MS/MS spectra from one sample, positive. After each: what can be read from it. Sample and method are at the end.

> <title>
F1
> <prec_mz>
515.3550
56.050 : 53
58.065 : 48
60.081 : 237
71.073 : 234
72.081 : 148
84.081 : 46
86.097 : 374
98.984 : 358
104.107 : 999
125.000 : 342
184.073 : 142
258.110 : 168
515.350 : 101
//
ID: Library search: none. Formula: undetermined. By mass alone: 104.107 C5H14NO+, 86.097 C5H12N+, 72.081 C4H10N+, 60.081 C3H10N+, 56.050 C3H6N+. Often a marker: 104.107 (choline); isomers are possible. The spectrum may be mixed. Eluted at 13.6 min. CE 53.

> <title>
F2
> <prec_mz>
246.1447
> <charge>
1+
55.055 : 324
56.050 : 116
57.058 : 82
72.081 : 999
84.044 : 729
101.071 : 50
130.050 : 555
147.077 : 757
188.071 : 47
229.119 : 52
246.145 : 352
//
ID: Tentatively H-Val-Gln-OH, CC(C)C(N)C(=O)NC(CCC(N)=O)C(=O)O or a related isomer (C10H19N3O4, [M+H]+). Eluted at 11.6 min. CE 53.
Candidates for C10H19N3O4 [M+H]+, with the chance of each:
H-Val-Gln-OH, CC(C)C(N)C(=O)NC(CCC(N)=O)C(=O)O: 61%
something else: 39%
Annotated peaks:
m/z 246.145 C10H20N3O4+ (precursor)
m/z 229.119 C10H17N2O4+ (loss of NH3)
m/z 147.077 C5H11N2O3+ (loss of C5H9NO)
m/z 130.050 C5H8NO3+
m/z 101.071 C4H9N2O+
m/z 84.044 C4H6NO+
m/z 72.081 C4H10N+
m/z 56.050 C3H6N+
m/z 55.055 C4H7+

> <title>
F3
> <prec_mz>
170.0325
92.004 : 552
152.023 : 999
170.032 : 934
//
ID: [M+K]+ of C4H9N3O2, probably Creatine, CN(CC(=O)O)C(=N)N. Another ion of the same compound would help confirm this. Eluted at 11.3 min. CE 53.
Annotated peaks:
m/z 170.032 C4H9KN3O2+ (precursor)
m/z 152.023 C4H7KN3O+ (loss of H2O)

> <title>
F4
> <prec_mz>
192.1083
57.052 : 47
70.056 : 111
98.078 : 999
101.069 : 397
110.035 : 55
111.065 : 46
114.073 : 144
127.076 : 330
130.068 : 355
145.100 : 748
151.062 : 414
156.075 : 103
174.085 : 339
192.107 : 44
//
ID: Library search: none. Formula: undetermined. Eluted at 9.9 min. CE 53.

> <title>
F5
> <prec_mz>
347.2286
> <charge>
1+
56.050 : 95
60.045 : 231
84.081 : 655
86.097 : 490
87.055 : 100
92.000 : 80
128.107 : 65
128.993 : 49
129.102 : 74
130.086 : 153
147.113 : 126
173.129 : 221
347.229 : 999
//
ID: Likely formula C15H30N4O5 ([M+H]+, ion C15H31N4O5+). Class: Polypeptides. Eluted at 15.6 min. CE 53.
Candidates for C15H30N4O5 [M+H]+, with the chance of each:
serylisoleucyllysine, CCC(C)C(NC(=O)C(N)CO)C(=O)NC(CCCCN)C(=O)O: 23%
something else: 77%
Annotated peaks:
m/z 347.229 C15H31N4O5+ (precursor)
m/z 173.129 C8H17N2O2+
m/z 147.113 C6H15N2O2+
m/z 130.086 C6H12NO2+
m/z 129.102 C6H13N2O+
m/z 128.993 C3HN2O4+
m/z 128.107 C7H14NO+
m/z 92.000 C4N2O+•
m/z 87.055 C3H7N2O+
m/z 86.097 C5H12N+
m/z 84.081 C5H10N+
m/z 60.045 C2H6NO+
m/z 56.050 C3H6N+

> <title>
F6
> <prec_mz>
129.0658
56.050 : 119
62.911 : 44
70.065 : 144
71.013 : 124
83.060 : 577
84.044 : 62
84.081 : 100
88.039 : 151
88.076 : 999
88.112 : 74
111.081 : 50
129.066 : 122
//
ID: Likely formula C5H8N2O2 ([M+H]+, ion C5H9N2O2+). Eluted at 15.7 min. CE 53.
Candidates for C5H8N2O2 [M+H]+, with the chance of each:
2-methyl-4,5-dihydro-1H-imidazole-5-carboxylic acid, CC1=NCC(C(=O)O)N1: 10%
1,2,5,6-tetrahydropyrimidine-6-carboxylic acid, O=C(O)C1CC=NCN1: 5%
something else: 85%
Annotated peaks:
m/z 129.066 C5H9N2O2+ (precursor)
m/z 88.039 C3H6NO2+ (loss of C2H3N)
m/z 84.044 C4H6NO+ (loss of CH3NO)
m/z 83.060 C4H7N2+ (loss of CH2O2)
m/z 71.013 C3H3O2+ (loss of C2H6N2)
m/z 70.065 C4H8N+ (loss of CHNO2)
m/z 56.050 C3H6N+ (loss of C2H3NO2)

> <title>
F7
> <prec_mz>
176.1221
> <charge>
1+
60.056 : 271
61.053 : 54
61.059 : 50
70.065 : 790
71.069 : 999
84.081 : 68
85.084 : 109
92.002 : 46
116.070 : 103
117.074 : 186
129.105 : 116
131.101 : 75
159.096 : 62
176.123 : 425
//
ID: The ion is C6H15N4O2+. What was isolated is the M+1 isotope of that ion. Eluted at 16.4 min. CE 53.

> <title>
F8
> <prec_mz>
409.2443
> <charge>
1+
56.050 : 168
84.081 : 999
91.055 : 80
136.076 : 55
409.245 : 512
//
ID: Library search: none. Tentative formulas, best first: C20H33N4O5+ 0.63. If right, neutral C20H32N4O5, [M+H]+. Under C20H33N4O5+: fragment formulas: 136.076 C8H10NO+, 91.055 C7H7+, 84.081 C5H10N+, 56.050 C3H6N+. Eluted at 16.2 min. CE 53.

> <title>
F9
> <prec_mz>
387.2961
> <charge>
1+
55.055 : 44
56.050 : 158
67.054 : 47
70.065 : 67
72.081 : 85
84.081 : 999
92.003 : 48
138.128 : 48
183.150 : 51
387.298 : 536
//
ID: Likely formula C19H38N4O4 ([M+H]+, ion C19H39N4O4+). Eluted at 13.5 min. CE 53.
Candidates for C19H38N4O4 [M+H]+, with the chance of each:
CCC(C)C(NC(=O)C(NC(=O)C(N)CCCCN(C)C)C(C)C)C(=O)O (in silico): 5%
CC(C)CC(NC(=O)C(NC(=O)C(N)CCCCN(C)C)C(C)C)C(=O)O (in silico): 5%
something else: 90%
Annotated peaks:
m/z 387.298 C19H39N4O4+ (precursor)
m/z 183.150 C10H19N2O+
m/z 138.128 C9H16N+
m/z 84.081 C5H10N+
m/z 72.081 C4H10N+
m/z 70.065 C4H8N+
m/z 67.054 C5H7+
m/z 56.050 C3H6N+
m/z 55.055 C4H7+

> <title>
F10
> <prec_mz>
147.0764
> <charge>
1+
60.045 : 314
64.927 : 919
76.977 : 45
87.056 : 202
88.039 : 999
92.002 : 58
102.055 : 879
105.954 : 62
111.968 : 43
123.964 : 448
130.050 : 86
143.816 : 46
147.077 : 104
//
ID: Tentatively Asparagine methyl ester, COC(=O)C(N)CC(N)=O (C5H10N2O3, [M+H]+). Class: Carboxylic acids and derivatives. Eluted at 9.8 min. CE 53.
Candidates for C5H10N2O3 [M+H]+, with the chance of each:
Asparagine methyl ester, COC(=O)C(N)CC(N)=O: 61%
something else: 39%
Annotated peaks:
m/z 147.077 C5H11N2O3+ (precursor)
m/z 130.050 C5H8NO3+ (loss of NH3)
m/z 102.055 C4H8NO2+ (loss of CH3NO)
m/z 88.039 C3H6NO2+ (loss of C2H5NO)
m/z 87.056 C3H7N2O+ (loss of C2H4O2)
m/z 60.045 C2H6NO+ (loss of C3H5NO2)

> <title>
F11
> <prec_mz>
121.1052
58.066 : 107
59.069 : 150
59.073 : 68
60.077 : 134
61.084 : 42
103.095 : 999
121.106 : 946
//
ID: The ion is C5H14NO2+. What was isolated is the M+1 isotope of that ion. Eluted at 9.5 min. CE 53.

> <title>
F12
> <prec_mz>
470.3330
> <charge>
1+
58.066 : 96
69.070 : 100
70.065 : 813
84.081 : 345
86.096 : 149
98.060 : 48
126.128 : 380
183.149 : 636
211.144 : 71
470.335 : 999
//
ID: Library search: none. Formula: undetermined. By mass alone: 126.128 C8H16N+, 98.060 C5H8NO+, 86.096 C5H12N+, 84.081 C5H10N+, 70.065 C4H8N+, 69.070 C5H9+, 58.066 C3H8N+. Often a marker: 86.096 (leucine or isoleucine immonium), 84.081 (lysine or pipecolate immonium), 70.065 (proline immonium); isomers are possible. Eluted at 9.3 min. CE 53.

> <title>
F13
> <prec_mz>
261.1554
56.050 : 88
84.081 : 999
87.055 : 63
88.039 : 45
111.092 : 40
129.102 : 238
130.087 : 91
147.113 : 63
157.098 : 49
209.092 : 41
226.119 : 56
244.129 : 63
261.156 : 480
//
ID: Tentatively Asparaginyl-Lysine, NCCCCC(NC(=O)C(N)CC(N)=O)C(=O)O or a related isomer (C10H20N4O4, [M+H]+). Eluted at 18.7 min. CE 53.
Candidates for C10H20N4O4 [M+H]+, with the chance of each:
Asparaginyl-Lysine, NCCCCC(NC(=O)C(N)CC(N)=O)C(=O)O: 66%
something else: 34%
Annotated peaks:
m/z 261.156 C10H21N4O4+ (precursor)
m/z 244.129 C10H18N3O4+ (loss of NH3)
m/z 226.119 C10H16N3O3+ (loss of H2O + NH3)
m/z 157.098 C7H13N2O2+
m/z 147.113 C6H15N2O2+
m/z 130.087 C6H12NO2+
m/z 129.102 C6H13N2O+
m/z 111.092 C6H11N2+
m/z 88.039 C3H6NO2+
m/z 87.055 C3H7N2O+
m/z 84.081 C5H10N+
m/z 56.050 C3H6N+

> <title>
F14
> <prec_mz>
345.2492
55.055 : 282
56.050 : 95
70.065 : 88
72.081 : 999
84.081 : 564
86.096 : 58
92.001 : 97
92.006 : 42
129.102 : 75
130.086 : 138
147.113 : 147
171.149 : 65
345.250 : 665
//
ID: Tentatively valylvalyllysine, CC(C)C(N)C(=O)NC(C(=O)NC(CCCCN)C(=O)O)C(C)C or a related isomer (C16H32N4O4, [M+H]+). Class: Polypeptides. Eluted at 15.3 min. CE 53.
Candidates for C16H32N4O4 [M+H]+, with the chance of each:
valylvalyllysine, CC(C)C(N)C(=O)NC(C(=O)NC(CCCCN)C(=O)O)C(C)C: 65%
something else: 35%
Annotated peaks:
m/z 345.250 C16H33N4O4+ (precursor)
m/z 171.149 C9H19N2O+
m/z 147.113 C6H15N2O2+
m/z 130.086 C6H12NO2+
m/z 129.102 C6H13N2O+
m/z 86.096 C5H12N+
m/z 84.081 C5H10N+
m/z 72.081 C4H10N+
m/z 70.065 C4H8N+
m/z 56.050 C3H6N+
m/z 55.055 C4H7+

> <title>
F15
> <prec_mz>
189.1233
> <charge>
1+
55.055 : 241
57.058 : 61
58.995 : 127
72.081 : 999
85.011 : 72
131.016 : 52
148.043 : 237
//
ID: Likely formula C8H16N2O3 ([M+H]+, ion C8H17N2O3+). The call may need more than this one scan. Eluted at 7.7 min. CE 53.
Candidates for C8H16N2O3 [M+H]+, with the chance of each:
Val-L-Ala, CC(NC(=O)C(N)C(C)C)C(=O)O: 43%
something else: 57%
Annotated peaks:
m/z 72.081 C4H10N+
m/z 55.055 C4H7+

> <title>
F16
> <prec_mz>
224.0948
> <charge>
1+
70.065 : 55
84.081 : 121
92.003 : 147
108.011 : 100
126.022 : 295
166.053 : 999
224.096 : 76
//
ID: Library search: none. Tentative formulas, best first: C8H18NO4S+ 0.88. Under C8H18NO4S+: fragment formulas: 166.053 C5H12NO3S+, 126.022 C2H8NO3S+, 108.011 C2H6NO2S+, 84.081 C5H10N+, 70.065 C4H8N+. Eluted at 6.4 min. CE 53.

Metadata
Species: Mus musculus
Mass spectrometer: Thermo Q Exactive Orbitrap
Preparation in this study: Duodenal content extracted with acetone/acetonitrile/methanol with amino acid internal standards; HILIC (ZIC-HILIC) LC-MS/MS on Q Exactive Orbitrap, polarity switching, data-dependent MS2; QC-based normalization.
Time: 4 h after injection
Material: duodenum intestinal content
Dose: 3 µg per mouse
Treatment: intracerebroventricular leptin
This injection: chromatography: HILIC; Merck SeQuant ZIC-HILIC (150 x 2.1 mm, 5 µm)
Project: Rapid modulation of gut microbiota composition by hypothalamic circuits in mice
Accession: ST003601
